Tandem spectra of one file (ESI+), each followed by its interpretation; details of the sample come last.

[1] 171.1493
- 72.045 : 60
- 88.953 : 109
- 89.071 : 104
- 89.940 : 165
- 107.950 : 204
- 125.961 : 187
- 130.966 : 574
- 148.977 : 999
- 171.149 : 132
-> Peaks explained: 89.071 C3H9N2O+, 72.045 C3H6NO+. Tentative composition C9H19N2O+. Some main peaks are unassigned, so the spectrum may be mixed. Retention time: 779 s.

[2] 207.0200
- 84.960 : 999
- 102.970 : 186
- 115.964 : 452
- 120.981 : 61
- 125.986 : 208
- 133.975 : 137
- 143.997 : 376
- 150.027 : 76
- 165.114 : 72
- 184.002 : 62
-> Likely inorganic or metal-containing ion. Estimated probability 0.80. Retention time: 767 s.

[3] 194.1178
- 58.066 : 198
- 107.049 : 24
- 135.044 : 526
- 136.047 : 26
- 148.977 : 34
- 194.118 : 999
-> Neutral losses: C3H9N to 135.044. [M]+ of C11H16NO2; best candidate, uncertain: (4-carboxyphenyl)methyl-trimethylazanium, C[N+](C)(C)Cc1ccc(C(=O)O)cc1. Estimated probability 0.57. Retention time: 757 s.
Candidates for C11H16NO2 [M]+, with the chance of each: (4-carboxyphenyl)methyl-trimethylazanium, C[N+](C)(C)Cc1ccc(C(=O)O)cc1: 0.57; (3-carboxyphenyl)methyl-trimethylazanium, C[N+](C)(C)Cc1cccc(C(=O)O)c1: 0.06; other: 0.37

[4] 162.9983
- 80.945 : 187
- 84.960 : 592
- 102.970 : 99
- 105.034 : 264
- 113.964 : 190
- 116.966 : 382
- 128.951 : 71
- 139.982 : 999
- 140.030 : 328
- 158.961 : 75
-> Likely inorganic or metal-containing ion. Estimated probability 0.80. Retention time: 774 s.

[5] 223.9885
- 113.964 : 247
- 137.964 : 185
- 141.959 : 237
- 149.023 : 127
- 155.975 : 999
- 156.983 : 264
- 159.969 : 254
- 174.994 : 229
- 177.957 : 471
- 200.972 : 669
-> Likely inorganic or metal-containing ion. Estimated probability 0.80. Retention time: 764 s.

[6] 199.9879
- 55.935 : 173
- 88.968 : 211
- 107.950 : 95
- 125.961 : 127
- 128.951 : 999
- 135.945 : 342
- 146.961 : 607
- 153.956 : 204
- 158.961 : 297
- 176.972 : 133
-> Likely inorganic or metal-containing ion. Estimated probability 0.80. Retention time: 779 s.

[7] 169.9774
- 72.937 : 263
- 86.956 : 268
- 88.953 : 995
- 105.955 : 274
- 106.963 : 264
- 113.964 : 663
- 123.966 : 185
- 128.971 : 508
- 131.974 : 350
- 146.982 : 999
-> Likely inorganic or metal-containing ion. Estimated probability 0.80. Retention time: 770 s.

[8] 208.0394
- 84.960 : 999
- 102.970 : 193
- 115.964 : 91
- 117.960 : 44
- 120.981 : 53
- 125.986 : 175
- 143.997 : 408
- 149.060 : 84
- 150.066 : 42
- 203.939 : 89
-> Reads as calcium adduct ion (CaC7H10N3O2+). Estimated probability 0.80. Retention time: 767 s.

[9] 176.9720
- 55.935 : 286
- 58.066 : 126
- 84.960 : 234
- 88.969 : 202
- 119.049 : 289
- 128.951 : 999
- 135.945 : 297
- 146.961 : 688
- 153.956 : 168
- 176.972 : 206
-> Likely inorganic or metal-containing ion. Estimated probability 0.80. Retention time: 751 s.

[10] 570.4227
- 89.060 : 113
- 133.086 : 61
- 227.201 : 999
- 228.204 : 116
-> Main product ions: 227.201 C14H27O2+, 133.086 C6H13O3+, 89.060 C4H9O2+. [M+NH4]+ of C28H56O10; probably CCCCCCCCCCCC(=O)OCCOCCOCCOCCOCCOCCOCCOCCO or a near isomer. Estimated probability 0.76. Retention time: 748 s.
Candidates for C28H56O10 [M+NH4]+, with the chance of each: CCCCCCCCCCCC(=O)OCCOCCOCCOCCOCCOCCOCCOCCO: 0.76; other: 0.24

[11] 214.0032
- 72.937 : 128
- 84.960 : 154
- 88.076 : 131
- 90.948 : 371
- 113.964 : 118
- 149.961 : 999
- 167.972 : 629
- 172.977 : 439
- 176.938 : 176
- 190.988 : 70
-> Likely inorganic or metal-containing ion. Estimated probability 0.80. Retention time: 770 s.

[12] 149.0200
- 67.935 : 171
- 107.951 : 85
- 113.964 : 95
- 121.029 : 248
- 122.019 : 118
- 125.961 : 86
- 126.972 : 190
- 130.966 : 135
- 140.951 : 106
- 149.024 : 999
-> Likely inorganic or metal-containing ion. Estimated probability 0.80. Retention time: 755 s.

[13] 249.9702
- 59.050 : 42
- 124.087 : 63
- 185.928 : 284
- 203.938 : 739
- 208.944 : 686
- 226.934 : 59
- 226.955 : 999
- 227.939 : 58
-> Likely inorganic or metal-containing ion. Estimated probability 0.80. Retention time: 763 s.

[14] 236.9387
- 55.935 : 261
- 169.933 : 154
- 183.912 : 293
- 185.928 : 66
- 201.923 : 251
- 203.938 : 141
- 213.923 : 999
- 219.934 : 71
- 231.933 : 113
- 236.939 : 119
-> Likely inorganic or metal-containing ion. Estimated probability 0.80. Retention time: 763 s.

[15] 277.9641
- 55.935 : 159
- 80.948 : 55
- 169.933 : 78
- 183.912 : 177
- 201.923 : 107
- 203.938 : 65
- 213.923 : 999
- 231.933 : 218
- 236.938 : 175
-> Likely inorganic or metal-containing ion. Estimated probability 0.80. Retention time: 780 s.

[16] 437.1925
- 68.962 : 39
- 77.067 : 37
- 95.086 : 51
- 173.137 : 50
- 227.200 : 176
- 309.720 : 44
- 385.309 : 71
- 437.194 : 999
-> Tentative composition C24H30NaO6+. A better scan would help confirm this. Retention time: 755 s.

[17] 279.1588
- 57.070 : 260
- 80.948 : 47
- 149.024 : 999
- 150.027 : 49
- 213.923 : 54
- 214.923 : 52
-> Candidate ion formulas, none certain: C16H23O4+ 0.56. If right, neutral C16H22O4, [M+H]+. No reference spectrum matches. Retention time: 753 s.

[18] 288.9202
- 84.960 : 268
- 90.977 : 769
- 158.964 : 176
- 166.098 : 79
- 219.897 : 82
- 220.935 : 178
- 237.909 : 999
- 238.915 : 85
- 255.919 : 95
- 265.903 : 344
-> Likely inorganic or metal-containing ion. Estimated probability 0.80. Retention time: 749 s.

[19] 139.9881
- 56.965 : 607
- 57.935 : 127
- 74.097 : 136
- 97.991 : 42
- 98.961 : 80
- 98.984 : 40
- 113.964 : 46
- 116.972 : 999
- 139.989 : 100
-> Likely inorganic or metal-containing ion. Estimated probability 0.80. Retention time: 762 s.

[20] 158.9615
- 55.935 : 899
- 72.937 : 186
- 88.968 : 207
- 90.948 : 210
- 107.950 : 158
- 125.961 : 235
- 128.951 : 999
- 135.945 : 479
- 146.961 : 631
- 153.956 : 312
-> Likely inorganic or metal-containing ion. Estimated probability 0.80. Retention time: 776 s.

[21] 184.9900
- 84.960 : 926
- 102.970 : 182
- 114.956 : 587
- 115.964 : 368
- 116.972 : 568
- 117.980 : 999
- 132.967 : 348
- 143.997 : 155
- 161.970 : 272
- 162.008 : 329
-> Likely inorganic or metal-containing ion. Estimated probability 0.80. Retention time: 759 s.

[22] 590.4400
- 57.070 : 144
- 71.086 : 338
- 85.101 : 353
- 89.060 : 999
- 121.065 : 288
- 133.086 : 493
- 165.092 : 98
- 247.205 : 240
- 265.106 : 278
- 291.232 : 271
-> No formula scored well. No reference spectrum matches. Retention time: 774 s.

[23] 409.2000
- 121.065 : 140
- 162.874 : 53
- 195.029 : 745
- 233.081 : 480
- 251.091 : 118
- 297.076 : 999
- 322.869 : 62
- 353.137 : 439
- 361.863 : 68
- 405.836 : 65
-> Neutral losses: C4H8 to 353.137. [M+H]+ of C25H28O5, probably 6,8-Diprenylnaringenin, CC(C)=CCc1c(O)c(CC=C(C)C)c2c(c1O)C(=O)CC(c1ccc(O)cc1)O2. Likely class: Flavonoids. Estimated probability 0.70. Retention time: 775 s.
Candidates for C25H28O5 [M+H]+, with the chance of each: 6,8-Diprenylnaringenin, CC(C)=CCc1c(O)c(CC=C(C)C)c2c(c1O)C(=O)CC(c1ccc(O)cc1)O2: 0.70; CC(C)=CCc1c(O)c(CC=C(C)C)c2c(c1O)C(=O)C(c1ccc(O)cc1)CO2: 0.06; other: 0.24

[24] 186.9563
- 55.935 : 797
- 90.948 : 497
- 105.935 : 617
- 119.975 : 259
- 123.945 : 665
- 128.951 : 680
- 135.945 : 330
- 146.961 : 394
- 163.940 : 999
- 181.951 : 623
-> Likely inorganic or metal-containing ion. Estimated probability 0.80. Retention time: 771 s.

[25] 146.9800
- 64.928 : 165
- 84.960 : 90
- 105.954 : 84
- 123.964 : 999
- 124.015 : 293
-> Likely inorganic or metal-containing ion. Estimated probability 0.80. Retention time: 775 s.

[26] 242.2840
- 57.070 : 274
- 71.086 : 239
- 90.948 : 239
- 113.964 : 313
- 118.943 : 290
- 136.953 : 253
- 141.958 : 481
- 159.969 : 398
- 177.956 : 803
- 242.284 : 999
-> Tentative composition C16H36N+. Some main peaks are unassigned, so the spectrum may be mixed. Retention time: 772 s.

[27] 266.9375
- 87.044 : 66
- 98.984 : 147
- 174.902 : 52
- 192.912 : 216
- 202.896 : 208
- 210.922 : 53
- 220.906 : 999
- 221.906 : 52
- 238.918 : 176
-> Likely inorganic or metal-containing ion. Estimated probability 0.80. Retention time: 772 s.

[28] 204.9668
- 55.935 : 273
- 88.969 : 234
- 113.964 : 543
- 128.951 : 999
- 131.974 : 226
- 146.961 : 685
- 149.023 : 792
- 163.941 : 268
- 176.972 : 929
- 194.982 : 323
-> Likely inorganic or metal-containing ion. Estimated probability 0.80. Retention time: 771 s.

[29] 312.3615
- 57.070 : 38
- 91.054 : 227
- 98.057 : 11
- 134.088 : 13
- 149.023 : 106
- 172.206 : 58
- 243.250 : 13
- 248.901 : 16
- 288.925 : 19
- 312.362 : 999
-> No formula scored well. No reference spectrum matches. Retention time: 763 s.

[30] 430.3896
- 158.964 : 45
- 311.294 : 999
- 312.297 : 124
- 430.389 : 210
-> [M]+ of C25H52NO4; a weak lead is bis(2-hydroxyethyl)-methyl-(2-octadecanoyloxyethyl)azanium, CCCCCCCCCCCCCCCCCC(=O)OCC[N+](C)(CCO)CCO or something close to it. Estimated probability 0.61. Retention time: 775 s.
Candidates, with the chance of each: bis(2-hydroxyethyl)-methyl-(2-octadecanoyloxyethyl)azanium, CCCCCCCCCCCCCCCCCC(=O)OCC[N+](C)(CCO)CCO as [M]+: 0.61; 2-(2-prop-2-enoxyethoxy)ethyl octadecanoate, C=CCOCCOCCOC(=O)CCCCCCCCCCCCCCCCC as [M+NH4]+: 0.04; 2-[2-[2-(methylamino)ethoxy]ethoxy]ethyl octadecanoate, CCCCCCCCCCCCCCCCCC(=O)OCCOCCOCCNC as [M+H]+: 0.03; other: 0.32

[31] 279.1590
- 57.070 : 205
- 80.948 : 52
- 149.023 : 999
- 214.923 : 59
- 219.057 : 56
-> Candidate ion formulas, none certain: C16H23O4+ 0.70. If right, neutral C16H22O4, [M+H]+. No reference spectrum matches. Retention time: 774 s.

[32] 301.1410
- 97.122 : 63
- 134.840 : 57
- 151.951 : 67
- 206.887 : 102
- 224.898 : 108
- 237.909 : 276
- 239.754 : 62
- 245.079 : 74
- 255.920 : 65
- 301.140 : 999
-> Neutral losses: C4H8 to 245.079. Composition C16H22NaO4+; not identified further. Another ion of the same compound would help confirm this. Retention time: 754 s.

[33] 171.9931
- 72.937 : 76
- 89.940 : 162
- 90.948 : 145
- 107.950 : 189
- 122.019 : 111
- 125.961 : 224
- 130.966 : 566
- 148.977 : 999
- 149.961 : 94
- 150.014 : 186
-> Likely inorganic or metal-containing ion. Estimated probability 0.80. Retention time: 764 s.

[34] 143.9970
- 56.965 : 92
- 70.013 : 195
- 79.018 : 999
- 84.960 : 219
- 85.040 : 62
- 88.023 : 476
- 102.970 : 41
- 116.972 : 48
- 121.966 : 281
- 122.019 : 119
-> No formula scored well. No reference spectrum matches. Retention time: 749 s.

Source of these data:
MS platform: Q-Exactive plus
Material: NIH standard mixture
Run type: standard
Dose: concentration level 3
Method: MS1 resolution 17K, TOP8
Project: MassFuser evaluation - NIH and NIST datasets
